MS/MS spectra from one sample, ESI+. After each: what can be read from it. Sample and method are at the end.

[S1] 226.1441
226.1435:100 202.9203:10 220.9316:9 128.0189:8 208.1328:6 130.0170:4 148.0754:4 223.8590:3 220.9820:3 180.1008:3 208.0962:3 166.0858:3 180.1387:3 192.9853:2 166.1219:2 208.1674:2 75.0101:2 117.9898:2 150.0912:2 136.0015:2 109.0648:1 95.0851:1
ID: Best ion formula, uncertain: C12H20NO3+. A better scan would help confirm this. tR 0.8 min.

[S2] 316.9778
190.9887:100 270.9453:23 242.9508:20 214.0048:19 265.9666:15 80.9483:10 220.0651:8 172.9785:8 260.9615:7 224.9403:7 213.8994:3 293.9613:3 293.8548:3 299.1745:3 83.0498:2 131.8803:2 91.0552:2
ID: Reads as inorganic or metal-containing ion. tR 0.9 min.

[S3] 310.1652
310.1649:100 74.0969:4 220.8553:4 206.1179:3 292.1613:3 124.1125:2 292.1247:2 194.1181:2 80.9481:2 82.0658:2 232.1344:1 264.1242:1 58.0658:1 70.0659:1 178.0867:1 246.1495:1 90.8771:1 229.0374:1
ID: Best ion formula, uncertain: C16H24NO5+. A better scan would help confirm this. tR 0.9 min.
Assigned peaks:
m/z 310.1649 C16H24NO5+ precursor
m/z 264.1242 C14H18NO4+ (C2H6O lost)
m/z 246.1495 C15H20NO2+ (CH2O2 + H2O lost)
m/z 232.1344 C14H18NO2+ (C2H6O3 lost)
m/z 206.1179 C12H16NO2+
m/z 194.1181 C11H16NO2+
m/z 178.0867 C10H12NO2+
m/z 124.1125 C8H14N+
m/z 82.0658 C5H8N+
m/z 74.0969 C4H12N+
m/z 70.0659 C4H8N+
m/z 58.0658 C3H8N+

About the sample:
Source given for the study: environmental samples
MS platform: Q Exactive
Sample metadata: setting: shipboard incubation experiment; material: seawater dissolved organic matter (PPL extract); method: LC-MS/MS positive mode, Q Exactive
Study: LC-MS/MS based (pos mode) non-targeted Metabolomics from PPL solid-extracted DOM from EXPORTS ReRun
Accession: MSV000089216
